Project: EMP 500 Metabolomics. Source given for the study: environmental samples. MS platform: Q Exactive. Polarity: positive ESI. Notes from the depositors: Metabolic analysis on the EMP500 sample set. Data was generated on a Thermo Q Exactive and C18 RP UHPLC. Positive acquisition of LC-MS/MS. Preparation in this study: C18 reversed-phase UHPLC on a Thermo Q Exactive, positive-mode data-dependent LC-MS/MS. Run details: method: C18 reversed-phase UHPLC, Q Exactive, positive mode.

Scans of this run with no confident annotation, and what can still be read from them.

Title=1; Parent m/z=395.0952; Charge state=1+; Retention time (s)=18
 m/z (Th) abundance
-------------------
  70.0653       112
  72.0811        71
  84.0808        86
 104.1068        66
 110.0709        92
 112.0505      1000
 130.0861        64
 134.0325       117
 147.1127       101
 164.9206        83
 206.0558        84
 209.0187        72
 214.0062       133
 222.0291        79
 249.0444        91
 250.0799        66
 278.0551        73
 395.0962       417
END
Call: Low-mass fragments fit 147.1127 C6H15N2O2+, 112.0505 C4H6N3O+, 110.0709 C5H8N3+, 104.1068 C5H14NO+, 84.0808 C5H10N+, 72.0811 C4H10N+, 70.0653 C4H8N+. Formula: undetermined. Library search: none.

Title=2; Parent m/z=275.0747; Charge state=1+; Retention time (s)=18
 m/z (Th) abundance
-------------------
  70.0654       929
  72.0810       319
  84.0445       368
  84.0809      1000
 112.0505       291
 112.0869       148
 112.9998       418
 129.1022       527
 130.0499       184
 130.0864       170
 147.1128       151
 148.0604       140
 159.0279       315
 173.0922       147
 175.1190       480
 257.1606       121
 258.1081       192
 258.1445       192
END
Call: Low-mass fragments fit 130.0499 C5H8NO3+, 112.0869 C5H10N3+, 112.0505 C4H6N3O+, 84.0809 C5H10N+, 84.0445 C4H6NO+, 72.0810 C4H10N+, 70.0654 C4H8N+. Formula: undetermined. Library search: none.

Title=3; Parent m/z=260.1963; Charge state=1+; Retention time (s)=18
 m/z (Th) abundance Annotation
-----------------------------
  69.0702        42   C5H9+
  70.0654       104  C4H8N+
  72.0810        35
  84.0445        87 C4H6NO+
  84.0809       661 C5H10N+
  86.0965      1000 C5H12N+
 101.1073        52 C5H13N2+
 127.0866        63 C6H11N2O+
 129.1022       746 C6H13N2O+
 130.0499        86 C5H8NO3+
 130.0863       561 C6H12NO2+
 147.0764        97 C5H11N2O3+
 147.1128       930 C6H15N2O2+
 148.0603        66
 173.0921        31
 242.1862        73 C12H24N3O2+
 243.1699        56 C12H23N2O3+
 260.1965       445 C12H26N3O3+ (precursor)
END
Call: Ion C12H26N3O3+, likely [M+H]+ of C12H25N3O3; structure open. Likely class: Carboxylic acids and derivatives. Confidence 0.98.
Possible structures for C12H25N3O3 [M+H]+ (probability): isoleucyl-lysine, CCC(C)C(N)C(=O)NC(CCCCN)C(=O)O 0.20; leucyllysine, CC(C)CC(N)C(=O)NC(CCCCN)C(=O)O 0.12; other 0.68

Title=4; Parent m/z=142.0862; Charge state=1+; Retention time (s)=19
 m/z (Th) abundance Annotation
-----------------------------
  68.0498       126  C4H6N+
  70.0654        94  C4H8N+
  72.0811      1000 C4H10N+
  73.0843        71
  84.0809        23
  96.0807       424 C6H10N+
 100.0243        33
 105.0032        25
 113.9637        37
 125.0709        27
 128.0193        43
 142.0863       810 C7H12NO2+ (precursor)
END
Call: Ion C7H12NO2+, likely [M+H]+ of C7H11NO2; structure open. Likely class: Carboxylic acids and derivatives. Confidence 0.73.

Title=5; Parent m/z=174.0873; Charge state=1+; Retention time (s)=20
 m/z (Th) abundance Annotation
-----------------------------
  60.0560        61
  70.0654       279  C4H8N+
  71.0494        28
  72.0810        40
 102.0549        36
 114.0550      1000 C5H8NO2+
 115.0583        26
 116.0705       109 C5H10NO2+
 128.0707        47
 130.0863       237
 174.0878       111 C6H12N3O3+ (precursor)
END
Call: Tentatively 2-oxoarginine, N=C(N)NCCCC(=O)C(=O)O (C6H11N3O3, [M+H]+). Likely class: Carboxylic acids and derivatives. Confidence 0.68.
Possible structures for C6H11N3O3 [M+H]+ (probability): 2-oxoarginine, N=C(N)NCCCC(=O)C(=O)O 0.68; other 0.32

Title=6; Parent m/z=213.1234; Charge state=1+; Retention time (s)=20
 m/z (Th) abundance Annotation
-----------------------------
  70.0654      1000  C4H8N+
 116.0706       264 C5H10NO2+
 213.1234       294 C10H17N2O3+ (precursor)
END
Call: Likely Pro-Pro, O=C(O)C1CCCN1C(=O)C1CCCN1 or a close isomer (C10H16N2O3, [M+H]+). Likely class: Carboxylic acids and derivatives. Confidence 0.74.
Possible structures for C10H16N2O3 [M+H]+ (probability): Pro-Pro, O=C(O)C1CCCN1C(=O)C1CCCN1 0.74; other 0.26

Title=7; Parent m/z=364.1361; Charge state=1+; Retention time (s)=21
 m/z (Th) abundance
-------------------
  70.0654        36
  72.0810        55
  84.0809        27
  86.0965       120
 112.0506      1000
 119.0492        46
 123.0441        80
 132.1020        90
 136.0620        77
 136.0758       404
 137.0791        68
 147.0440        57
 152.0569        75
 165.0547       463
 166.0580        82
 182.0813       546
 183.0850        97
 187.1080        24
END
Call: Low-mass fragments fit 136.0758 C8H10NO+, 132.1020 C6H14NO2+, 123.0441 C7H7O2+, 112.0506 C4H6N3O+, 86.0965 C5H12N+, 72.0810 C4H10N+. Formula candidates: C14H18N7O5+, score 0.26. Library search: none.

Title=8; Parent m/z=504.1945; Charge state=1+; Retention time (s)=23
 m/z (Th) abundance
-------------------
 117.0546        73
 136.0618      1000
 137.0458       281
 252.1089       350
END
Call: Low-mass fragments fit 117.0546 C5H9O3+. Formula: undetermined. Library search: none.

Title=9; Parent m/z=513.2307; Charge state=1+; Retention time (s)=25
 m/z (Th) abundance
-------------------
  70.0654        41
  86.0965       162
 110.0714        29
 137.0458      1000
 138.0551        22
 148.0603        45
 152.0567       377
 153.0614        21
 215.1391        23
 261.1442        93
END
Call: Low-mass fragments fit 137.0458 C5H5N4O+, 86.0965 C5H12N+. Formula: undetermined. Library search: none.

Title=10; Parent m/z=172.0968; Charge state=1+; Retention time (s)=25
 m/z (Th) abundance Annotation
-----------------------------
  70.0654        22
  86.0965       221 C5H12N+
  96.0807       105 C6H10N+
 112.0757        40
 132.1019        54
 140.0705      1000 C7H10NO2+
 141.0741        37
 172.0968       109 C8H14NO3+ (precursor)
END
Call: Ion C8H14NO3+, likely [M+H]+ of C8H13NO3; structure open. Confidence 0.76.

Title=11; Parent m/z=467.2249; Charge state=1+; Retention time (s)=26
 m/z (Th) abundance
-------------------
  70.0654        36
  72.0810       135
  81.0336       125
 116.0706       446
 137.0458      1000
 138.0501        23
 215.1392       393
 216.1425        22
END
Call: Low-mass fragments fit 116.0706 C5H10NO2+, 81.0336 C5H5O+, 72.0810 C4H10N+. Formula: undetermined. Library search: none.

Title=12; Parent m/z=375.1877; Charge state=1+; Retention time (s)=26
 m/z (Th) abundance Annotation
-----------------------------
  72.0810       330 C4H10N+
  84.0445       260 C4H6NO+
  84.0809       161 C5H10N+
  86.0965      1000 C5H12N+
  88.0393       116 C3H6NO2+
 102.0549       128 C4H8NO2+
 129.0658       151 C5H9N2O2+
 129.1022       347 C6H13N2O+
 130.0499       599 C5H8NO3+
 132.1019        96 C6H14NO2+
 134.0447       367 C4H8NO4+
 147.0764       888 C5H11N2O3+
 148.0605        96 C5H10NO4+
 183.1128       123 C9H15N2O2+
 197.1284       336 C10H17N2O2+
 201.1233       440 C9H17N2O3+
 215.1391       308 C10H19N2O3+
 229.1183        95 C10H17N2O4+
END
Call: Tentatively Leu-Asp-Gln, CC(C)CC(N)C(=O)NC(CC(=O)O)C(=O)NC(CCC(N)=O)C(=O)O or a related isomer (C15H26N4O7, [M+H]+). Likely class: Polypeptides. Confidence 0.52.
Possible structures for C15H26N4O7 [M+H]+ (probability): Leu-Asp-Gln, CC(C)CC(N)C(=O)NC(CC(=O)O)C(=O)NC(CCC(N)=O)C(=O)O 0.16; other 0.84

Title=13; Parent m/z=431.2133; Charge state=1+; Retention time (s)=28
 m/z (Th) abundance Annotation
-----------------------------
  70.0654      1000  C4H8N+
  72.0810       928 C4H10N+
  74.0603        86 C3H8NO+
  86.0965       268 C5H12N+
 116.0706       384 C5H10NO2+
 120.0808       103 C8H10N+
 129.1022        88 C6H13N2O+
 169.1336       368 C9H17N2O+
 171.1128       374 C8H15N2O2+
 197.1284       187 C10H17N2O2+
 199.1077       282 C9H15N2O3+
 203.1025       156 C8H15N2O4+
 215.1392       286 C10H19N2O3+
 216.1425        94
 233.1133       110 C9H17N2O5+
 298.1753       128 C14H24N3O4+
 330.1657       150 C14H24N3O6+
 431.2140       219 C18H31N4O8+ (precursor)
END
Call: Ion formula probably C18H31N4O8+. Confidence 0.80.

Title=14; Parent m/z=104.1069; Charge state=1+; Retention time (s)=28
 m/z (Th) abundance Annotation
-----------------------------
  53.0391        10   C4H5+
  58.0655        26 C3H8N+ dimethyliminium
  60.0812       178 C3H10N+ protonated trimethylamine
  61.0110        10
  77.0388        12
  86.0965        13 C5H12N+
  87.0440        11
  95.0492       156
  96.0525        21
 102.0463        16
 104.1069      1000 C5H14NO+ (precursor)
END
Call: [M]+ of C5H14NO, probably Choline, C[N+](C)(C)CCO. Likely class: Organonitrogen compounds. Confidence 0.89.
Possible structures for C5H14NO [M]+ (probability): Choline, C[N+](C)(C)CCO 0.89; other 0.11

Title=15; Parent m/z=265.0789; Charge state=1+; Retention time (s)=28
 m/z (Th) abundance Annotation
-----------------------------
  70.0654        70  C4H8N+
  72.0810        54 C4H10N+
  84.0809        35
  86.0965        80 C5H12N+
 110.0714        48
 120.0808        79 C8H10N+
 122.0713        77
 129.1022        38
 136.0369        50 C5H7NNaO2+
 136.0618        32
 139.0367        92 C5H8NaO3+
 144.0478        23
 149.0323      1000 C5H6N2NaO2+
 150.0357        24
 150.0775       101
 152.0568        68
 176.0157        26
 265.0795       986 C10H14N2NaO5+ (precursor)
END
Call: Tentatively Thymidine, Cc1cn(C2CC(O)C(CO)O2)c(=O)[nH]c1=O (C10H14N2O5, [M+Na]+). Likely class: Pyrimidine nucleosides. Confidence 0.69.
Possible structures for C10H14N2O5 [M+Na]+ (probability): Thymidine, Cc1cn(C2CC(O)C(CO)O2)c(=O)[nH]c1=O 0.69; other 0.31
